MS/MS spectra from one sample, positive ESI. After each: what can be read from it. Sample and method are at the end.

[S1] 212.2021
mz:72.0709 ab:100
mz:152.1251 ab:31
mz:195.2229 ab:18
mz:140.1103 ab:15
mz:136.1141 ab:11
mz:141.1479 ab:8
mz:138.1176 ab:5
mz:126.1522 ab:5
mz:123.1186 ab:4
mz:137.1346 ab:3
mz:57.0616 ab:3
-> Best ion formula, uncertain: C13H26NO+. Much of the strong signal is not assigned to this ion. Eluted at 1763 s.

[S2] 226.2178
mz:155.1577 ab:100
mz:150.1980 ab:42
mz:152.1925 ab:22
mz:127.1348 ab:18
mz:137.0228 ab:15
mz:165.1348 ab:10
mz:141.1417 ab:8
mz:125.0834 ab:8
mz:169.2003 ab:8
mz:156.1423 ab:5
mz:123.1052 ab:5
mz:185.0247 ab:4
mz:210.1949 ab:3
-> Best ion formula, uncertain: C14H28NO+. A better scan would help confirm this. Much of the strong signal is not assigned to this ion. Eluted at 1764 s.

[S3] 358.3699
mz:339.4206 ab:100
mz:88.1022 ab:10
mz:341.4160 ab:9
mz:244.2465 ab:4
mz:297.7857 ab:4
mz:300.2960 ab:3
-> Best ion formula, uncertain: C22H48NO2+. Eluted at 1766 s.

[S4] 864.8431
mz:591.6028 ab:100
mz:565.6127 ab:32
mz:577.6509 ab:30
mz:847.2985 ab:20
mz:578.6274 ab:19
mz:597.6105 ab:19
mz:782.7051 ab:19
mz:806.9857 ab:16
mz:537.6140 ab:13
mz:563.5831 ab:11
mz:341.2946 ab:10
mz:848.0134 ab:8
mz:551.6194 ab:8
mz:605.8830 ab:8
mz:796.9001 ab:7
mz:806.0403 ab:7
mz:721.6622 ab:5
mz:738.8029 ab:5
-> Best ion formula, uncertain: C55H110NO5+. A better scan would help confirm this. Eluted at 1766 s.

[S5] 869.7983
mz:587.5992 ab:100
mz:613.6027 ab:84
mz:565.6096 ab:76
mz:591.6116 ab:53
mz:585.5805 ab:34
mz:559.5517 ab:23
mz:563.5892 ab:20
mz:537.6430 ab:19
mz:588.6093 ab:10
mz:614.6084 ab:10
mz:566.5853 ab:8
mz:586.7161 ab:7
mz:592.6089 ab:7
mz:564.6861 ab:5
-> Best ion formula, uncertain: C55H106NaO5+. Another ion of the same compound would help confirm this. Eluted at 1767 s.

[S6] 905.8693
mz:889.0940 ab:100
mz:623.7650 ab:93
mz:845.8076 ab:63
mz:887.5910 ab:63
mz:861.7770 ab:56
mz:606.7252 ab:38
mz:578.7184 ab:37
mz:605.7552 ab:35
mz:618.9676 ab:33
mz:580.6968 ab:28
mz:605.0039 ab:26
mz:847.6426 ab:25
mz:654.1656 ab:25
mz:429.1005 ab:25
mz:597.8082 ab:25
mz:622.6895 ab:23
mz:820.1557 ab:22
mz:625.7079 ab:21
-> Best ion formula, uncertain: C57H113N2O5+. Another ion of the same compound would help confirm this. Eluted at 1768 s.

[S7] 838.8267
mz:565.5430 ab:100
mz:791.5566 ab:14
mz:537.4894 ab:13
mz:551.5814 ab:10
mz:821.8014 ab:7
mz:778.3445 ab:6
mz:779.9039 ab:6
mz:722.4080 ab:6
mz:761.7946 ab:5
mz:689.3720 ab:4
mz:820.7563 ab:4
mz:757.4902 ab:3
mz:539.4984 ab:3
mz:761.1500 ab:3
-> Best ion formula, uncertain: C53H108NO5+. Eluted at 1770 s.

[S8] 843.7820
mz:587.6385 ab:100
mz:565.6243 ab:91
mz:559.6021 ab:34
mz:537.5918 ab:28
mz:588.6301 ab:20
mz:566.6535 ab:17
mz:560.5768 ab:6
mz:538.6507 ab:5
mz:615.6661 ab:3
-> Best ion formula, uncertain: C53H104NaO5+. Another ion of the same compound would help confirm this. Eluted at 1771 s.

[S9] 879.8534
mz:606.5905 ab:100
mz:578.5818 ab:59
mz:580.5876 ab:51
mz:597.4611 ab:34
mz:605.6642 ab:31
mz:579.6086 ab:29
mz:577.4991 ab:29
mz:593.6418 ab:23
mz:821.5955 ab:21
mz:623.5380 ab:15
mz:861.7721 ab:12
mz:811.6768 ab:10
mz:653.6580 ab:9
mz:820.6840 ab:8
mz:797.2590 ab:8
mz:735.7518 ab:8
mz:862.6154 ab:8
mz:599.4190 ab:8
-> Best ion formula, uncertain: C55H111N2O5+. Another ion of the same compound would help confirm this. Eluted at 1771 s.

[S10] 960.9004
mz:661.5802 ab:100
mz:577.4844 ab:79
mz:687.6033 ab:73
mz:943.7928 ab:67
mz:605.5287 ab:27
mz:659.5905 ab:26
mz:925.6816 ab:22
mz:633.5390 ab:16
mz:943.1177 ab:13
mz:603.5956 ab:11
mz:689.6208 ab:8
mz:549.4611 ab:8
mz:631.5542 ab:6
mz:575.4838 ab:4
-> Ion formula C61H118NO6+; adduct and structure open. Eluted at 1772 s.

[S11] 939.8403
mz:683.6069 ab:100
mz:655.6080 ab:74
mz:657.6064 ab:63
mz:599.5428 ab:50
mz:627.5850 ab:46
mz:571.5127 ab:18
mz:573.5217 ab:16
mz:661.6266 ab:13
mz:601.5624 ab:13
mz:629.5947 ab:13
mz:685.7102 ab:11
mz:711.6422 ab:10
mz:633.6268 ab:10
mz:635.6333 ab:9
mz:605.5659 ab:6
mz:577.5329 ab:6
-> Best ion formula, uncertain: C59H112NaO6+. A better scan would help confirm this. Eluted at 1777 s.

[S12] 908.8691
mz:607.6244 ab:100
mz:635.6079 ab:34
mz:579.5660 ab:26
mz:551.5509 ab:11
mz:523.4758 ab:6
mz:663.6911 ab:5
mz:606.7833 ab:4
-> Ion formula C57H114NO6+; adduct and structure open. Eluted at 1778 s.

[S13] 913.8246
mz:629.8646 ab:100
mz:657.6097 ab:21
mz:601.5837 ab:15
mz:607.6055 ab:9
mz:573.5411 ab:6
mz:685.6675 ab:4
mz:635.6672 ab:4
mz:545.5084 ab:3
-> Ion formula C57H110NaO6+; adduct and structure open. A better scan would help confirm this. Eluted at 1780 s.

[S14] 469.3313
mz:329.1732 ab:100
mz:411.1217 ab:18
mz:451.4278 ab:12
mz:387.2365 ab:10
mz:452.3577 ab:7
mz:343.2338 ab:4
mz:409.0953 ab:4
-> Best ion formula, uncertain: C28H46NaO4+. A better scan would help confirm this. Eluted at 1784 s.

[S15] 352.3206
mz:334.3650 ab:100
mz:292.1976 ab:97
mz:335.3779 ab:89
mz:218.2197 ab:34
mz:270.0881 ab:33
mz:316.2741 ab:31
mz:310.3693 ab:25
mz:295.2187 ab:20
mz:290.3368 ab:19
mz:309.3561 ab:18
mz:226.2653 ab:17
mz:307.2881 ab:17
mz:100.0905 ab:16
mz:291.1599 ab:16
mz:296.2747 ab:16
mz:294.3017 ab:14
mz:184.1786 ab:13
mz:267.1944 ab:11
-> Best ion formula, uncertain: C20H43NNaO2+. Another ion of the same compound would help confirm this. Much of the strong signal is not assigned to this ion. Eluted at 1785 s.

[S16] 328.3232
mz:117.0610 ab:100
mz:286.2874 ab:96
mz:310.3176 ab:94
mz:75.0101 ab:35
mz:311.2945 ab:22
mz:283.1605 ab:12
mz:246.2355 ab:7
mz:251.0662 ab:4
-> Best ion formula, uncertain: C20H42NO2+. Much of the strong signal is not assigned to this ion. Eluted at 1787 s.

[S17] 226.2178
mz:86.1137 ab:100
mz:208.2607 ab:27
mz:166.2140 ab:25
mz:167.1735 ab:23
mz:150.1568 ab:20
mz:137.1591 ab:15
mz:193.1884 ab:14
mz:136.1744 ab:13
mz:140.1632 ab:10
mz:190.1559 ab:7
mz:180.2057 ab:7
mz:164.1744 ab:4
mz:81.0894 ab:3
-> Best ion formula, uncertain: C14H28NO+. A better scan would help confirm this. Much of the strong signal is not assigned to this ion. Eluted at 1791 s.

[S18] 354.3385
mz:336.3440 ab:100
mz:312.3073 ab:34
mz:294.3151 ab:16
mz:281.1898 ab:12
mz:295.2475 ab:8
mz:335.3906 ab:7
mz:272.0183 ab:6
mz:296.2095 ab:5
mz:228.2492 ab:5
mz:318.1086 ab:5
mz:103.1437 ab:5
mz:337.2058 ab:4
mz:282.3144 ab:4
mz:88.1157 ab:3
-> Best ion formula, uncertain: C22H44NO2+. Much of the strong signal is not assigned to this ion. Eluted at 1792 s.

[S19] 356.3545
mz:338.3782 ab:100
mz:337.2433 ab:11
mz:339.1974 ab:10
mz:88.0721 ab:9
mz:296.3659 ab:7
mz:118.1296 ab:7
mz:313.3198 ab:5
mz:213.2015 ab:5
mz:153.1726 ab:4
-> Best ion formula, uncertain: C22H46NO2+. Much of the strong signal is not assigned to this ion. Eluted at 1793 s.

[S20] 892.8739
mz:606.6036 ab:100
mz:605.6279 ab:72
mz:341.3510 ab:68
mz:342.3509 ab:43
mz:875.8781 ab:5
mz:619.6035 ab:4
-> Best ion formula, uncertain: C57H114NO5+. A better scan would help confirm this. Eluted at 1795 s.

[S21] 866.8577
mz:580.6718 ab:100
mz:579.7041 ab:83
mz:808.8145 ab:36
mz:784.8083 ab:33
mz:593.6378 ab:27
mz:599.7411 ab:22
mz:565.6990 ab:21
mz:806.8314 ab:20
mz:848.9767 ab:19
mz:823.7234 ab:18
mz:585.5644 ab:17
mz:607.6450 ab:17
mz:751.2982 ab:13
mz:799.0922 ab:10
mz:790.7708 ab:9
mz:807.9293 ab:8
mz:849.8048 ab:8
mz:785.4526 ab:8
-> Best ion formula, uncertain: C55H112NO5+. A better scan would help confirm this. Eluted at 1798 s.

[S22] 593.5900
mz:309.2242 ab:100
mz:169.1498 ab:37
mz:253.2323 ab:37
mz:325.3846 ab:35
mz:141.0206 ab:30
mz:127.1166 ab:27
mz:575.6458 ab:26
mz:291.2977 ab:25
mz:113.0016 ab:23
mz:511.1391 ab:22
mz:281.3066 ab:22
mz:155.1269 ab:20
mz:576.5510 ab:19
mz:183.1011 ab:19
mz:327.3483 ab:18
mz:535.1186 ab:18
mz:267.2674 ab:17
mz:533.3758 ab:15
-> Best ion formula, uncertain: C39H77O3+. A better scan would help confirm this. Much of the strong signal is not assigned to this ion. Eluted at 1800 s.

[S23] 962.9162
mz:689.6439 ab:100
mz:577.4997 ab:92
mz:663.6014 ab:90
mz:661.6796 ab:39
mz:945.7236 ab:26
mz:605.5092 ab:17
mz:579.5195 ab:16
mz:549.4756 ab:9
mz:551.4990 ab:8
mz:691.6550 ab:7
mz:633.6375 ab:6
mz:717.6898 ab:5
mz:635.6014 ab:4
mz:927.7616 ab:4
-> Ion formula C61H120NO6+; adduct and structure open. Much of the strong signal is not assigned to this ion. Eluted at 1803 s.

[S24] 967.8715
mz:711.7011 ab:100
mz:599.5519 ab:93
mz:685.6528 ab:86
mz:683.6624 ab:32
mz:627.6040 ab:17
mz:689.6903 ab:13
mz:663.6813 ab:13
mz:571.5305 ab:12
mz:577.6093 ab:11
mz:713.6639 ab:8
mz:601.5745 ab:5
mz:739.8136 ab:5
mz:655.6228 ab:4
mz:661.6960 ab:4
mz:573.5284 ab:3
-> Ion formula C61H116NaO6+; adduct and structure open. Another ion of the same compound would help confirm this. Eluted at 1805 s.

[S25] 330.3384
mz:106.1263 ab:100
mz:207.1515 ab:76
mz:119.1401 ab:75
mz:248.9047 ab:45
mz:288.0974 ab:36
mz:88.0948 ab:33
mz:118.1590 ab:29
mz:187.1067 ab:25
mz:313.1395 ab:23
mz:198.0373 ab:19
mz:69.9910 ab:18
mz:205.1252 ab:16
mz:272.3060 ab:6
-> Best ion formula, uncertain: C20H44NO2+. Much of the strong signal is not assigned to this ion. Eluted at 1807 s.

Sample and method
Source: Homo sapiens
MS platform: LTQ Orbitrap Velos
Study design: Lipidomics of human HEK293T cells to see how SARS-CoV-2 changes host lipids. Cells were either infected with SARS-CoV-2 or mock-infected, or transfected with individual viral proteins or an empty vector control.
Time: 48 h
Material: cells
Strain: HEK293T
Treatment: viral protein NSP12 plasmid
Study: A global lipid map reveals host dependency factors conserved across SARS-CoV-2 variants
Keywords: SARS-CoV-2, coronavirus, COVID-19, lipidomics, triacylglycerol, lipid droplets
